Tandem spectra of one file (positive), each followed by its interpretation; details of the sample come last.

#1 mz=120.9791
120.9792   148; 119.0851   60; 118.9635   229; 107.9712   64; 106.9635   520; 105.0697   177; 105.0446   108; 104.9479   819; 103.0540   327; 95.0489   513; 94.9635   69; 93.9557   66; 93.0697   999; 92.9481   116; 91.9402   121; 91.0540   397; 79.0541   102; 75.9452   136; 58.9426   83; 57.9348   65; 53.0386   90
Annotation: Probably not a sample metabolite as such: nickel adduct ion, NiC2H7O2+. It comes off at 1051 s.

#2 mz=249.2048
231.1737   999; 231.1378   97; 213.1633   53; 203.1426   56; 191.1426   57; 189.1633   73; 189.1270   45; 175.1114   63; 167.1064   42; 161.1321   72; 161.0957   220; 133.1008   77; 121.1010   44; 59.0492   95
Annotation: By mass alone: 59.0492 C3H7O+. Formula: undetermined. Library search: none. It comes off at 1051 s.

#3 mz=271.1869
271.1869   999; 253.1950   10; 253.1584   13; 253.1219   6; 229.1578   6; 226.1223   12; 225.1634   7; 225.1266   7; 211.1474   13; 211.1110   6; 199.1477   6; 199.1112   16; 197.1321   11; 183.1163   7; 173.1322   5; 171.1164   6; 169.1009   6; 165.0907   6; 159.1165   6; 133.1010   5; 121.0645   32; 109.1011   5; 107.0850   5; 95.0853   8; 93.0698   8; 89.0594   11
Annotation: By mass alone: 89.0594 C4H9O2+. Commonly read as 89.0594 (polyethylene glycol unit), though other structures fit. Formula: undetermined. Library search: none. It comes off at 1049 s.

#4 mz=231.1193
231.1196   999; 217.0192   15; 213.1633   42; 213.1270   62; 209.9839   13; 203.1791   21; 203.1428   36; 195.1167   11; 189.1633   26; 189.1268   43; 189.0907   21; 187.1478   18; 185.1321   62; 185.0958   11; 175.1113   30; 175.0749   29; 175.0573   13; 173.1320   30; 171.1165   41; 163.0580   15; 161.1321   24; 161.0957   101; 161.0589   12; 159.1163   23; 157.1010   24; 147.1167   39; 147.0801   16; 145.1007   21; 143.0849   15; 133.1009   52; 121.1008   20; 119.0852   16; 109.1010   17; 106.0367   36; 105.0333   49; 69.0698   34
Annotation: Mass differences fit C4H8 to 175.0573, C5H8 to 163.0580. By mass alone: 171.1165 C13H15+, 147.1167 C11H15+, 133.1009 C10H13+. Formula: undetermined. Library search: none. It comes off at 1052 s.

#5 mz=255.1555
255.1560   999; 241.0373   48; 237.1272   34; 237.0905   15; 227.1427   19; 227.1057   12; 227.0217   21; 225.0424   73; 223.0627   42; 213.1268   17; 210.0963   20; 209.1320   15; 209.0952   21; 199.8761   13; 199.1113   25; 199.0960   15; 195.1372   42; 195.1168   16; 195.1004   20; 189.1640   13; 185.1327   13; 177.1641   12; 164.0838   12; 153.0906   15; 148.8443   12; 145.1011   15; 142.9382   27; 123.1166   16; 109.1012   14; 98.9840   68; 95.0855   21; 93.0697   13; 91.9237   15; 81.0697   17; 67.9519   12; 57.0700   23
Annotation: By mass alone: 57.0700 C4H9+. Formula: undetermined. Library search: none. It comes off at 1055 s.

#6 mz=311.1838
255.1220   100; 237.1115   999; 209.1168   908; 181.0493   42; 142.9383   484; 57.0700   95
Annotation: Mass differences fit C4H8 to 255.1220. C17H27O5+; most likely C17H26O5 as [M+H]+. No structure assigned. It comes off at 1057 s.

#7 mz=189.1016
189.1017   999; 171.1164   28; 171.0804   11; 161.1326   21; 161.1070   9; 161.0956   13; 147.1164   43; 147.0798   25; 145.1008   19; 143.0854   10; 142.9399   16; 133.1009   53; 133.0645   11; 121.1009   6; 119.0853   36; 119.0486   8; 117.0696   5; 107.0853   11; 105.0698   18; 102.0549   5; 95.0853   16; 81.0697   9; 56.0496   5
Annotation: Mass differences fit CO to 161.1070. Best ion formula, uncertain: C11H13N2O+. It comes off at 1049 s.
Chance of each structure for C11H12N2O [M+H]+: 0.21 Antipyrine, Cc1cc(=O)n(-c2ccccc2)n1C | 0.79 not listed

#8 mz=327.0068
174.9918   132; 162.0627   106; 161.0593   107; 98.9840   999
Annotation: Best ion formula, uncertain: C9H19Cl3O4P+. Likely class: Organic phosphoric acids and derivatives. It comes off at 1053 s.
Chance of each structure for C9H18Cl3O4P [M+H]+: 0.30 Tris(1-chloro-2-propyl)phosphate, CC(CCl)OP(=O)(OC(C)CCl)OC(C)CCl | 0.04 Tris(2-chloropropyl) phosphate, CC(Cl)COP(=O)(OCC(C)Cl)OCC(C)Cl | 0.66 not listed

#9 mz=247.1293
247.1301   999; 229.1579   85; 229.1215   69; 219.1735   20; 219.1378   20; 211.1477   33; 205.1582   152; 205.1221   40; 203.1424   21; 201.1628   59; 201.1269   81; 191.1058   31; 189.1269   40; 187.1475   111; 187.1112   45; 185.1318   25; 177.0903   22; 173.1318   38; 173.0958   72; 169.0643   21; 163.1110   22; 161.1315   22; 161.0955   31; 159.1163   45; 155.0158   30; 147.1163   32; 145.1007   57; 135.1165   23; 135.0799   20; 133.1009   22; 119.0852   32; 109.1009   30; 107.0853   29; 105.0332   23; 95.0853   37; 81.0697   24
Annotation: Best ion formula, uncertain: C13H20NaO3+. It comes off at 1050 s.

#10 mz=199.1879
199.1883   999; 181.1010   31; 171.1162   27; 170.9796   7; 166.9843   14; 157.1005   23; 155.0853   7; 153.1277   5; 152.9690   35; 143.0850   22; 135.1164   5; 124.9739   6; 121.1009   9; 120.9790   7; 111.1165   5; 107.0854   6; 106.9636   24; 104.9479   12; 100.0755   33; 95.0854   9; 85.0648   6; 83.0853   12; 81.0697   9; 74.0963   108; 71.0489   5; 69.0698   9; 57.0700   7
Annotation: By mass alone: 74.0963 C4H12N+. Formula: undetermined. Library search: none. It comes off at 1050 s.

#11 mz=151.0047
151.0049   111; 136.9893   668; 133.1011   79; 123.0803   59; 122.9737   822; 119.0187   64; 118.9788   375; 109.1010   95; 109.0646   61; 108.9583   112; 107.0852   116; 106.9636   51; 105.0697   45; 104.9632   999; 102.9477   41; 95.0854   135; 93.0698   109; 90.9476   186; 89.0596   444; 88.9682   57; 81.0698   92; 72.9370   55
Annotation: Reads as inorganic or metal-containing ion. It comes off at 1056 s.

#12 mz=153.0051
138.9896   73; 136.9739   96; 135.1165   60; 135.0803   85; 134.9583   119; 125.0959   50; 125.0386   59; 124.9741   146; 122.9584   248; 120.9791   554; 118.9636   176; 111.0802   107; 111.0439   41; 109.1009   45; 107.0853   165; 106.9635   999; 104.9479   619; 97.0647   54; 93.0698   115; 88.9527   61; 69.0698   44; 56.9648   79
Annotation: Reads as inorganic or metal-containing ion. A better scan would help confirm this. It comes off at 1052 s.

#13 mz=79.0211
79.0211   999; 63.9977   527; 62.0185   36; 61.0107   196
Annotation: Mass differences fit H2O to 61.0107. [M+H]+ of C2H6OS: Dimethyl sulfoxide, C[S+](C)[O-]. It comes off at 1054 s.
Chance of each structure for C2H6OS [M+H]+: 0.90 Dimethyl sulfoxide, C[S+](C)[O-] | 0.10 not listed

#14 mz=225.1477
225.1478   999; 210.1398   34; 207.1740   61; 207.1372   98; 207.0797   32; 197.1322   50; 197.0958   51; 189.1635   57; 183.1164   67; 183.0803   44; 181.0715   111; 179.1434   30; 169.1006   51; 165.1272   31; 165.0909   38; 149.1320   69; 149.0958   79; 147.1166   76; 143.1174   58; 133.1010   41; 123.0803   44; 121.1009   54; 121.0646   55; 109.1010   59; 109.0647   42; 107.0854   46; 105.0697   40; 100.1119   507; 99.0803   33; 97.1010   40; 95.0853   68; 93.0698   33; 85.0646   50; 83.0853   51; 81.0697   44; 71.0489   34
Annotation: Mass differences fit H2O to 207.1372. C13H21O3+; most likely C13H20O3 as [M+H]+. No structure assigned. It comes off at 1052 s.

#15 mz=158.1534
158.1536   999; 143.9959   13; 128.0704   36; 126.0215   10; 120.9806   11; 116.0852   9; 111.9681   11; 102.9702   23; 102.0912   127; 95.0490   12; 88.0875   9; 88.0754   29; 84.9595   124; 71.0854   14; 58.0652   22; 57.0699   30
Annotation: Mass differences fit C4H8 to 102.0912. C9H20NO+; most likely C9H19NO as [M+H]+. No structure assigned. A better scan would help confirm this. It comes off at 1051 s.

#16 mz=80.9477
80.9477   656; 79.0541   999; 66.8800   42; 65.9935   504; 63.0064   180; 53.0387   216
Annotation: Formula: undetermined. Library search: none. It comes off at 1053 s.

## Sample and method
Mass spectrometer: Q Exactive HF
Material: river surface water
Method: LC-HRMS Q Exactive HF, positive mode
Setting: river, Luxembourg monitoring
Extract: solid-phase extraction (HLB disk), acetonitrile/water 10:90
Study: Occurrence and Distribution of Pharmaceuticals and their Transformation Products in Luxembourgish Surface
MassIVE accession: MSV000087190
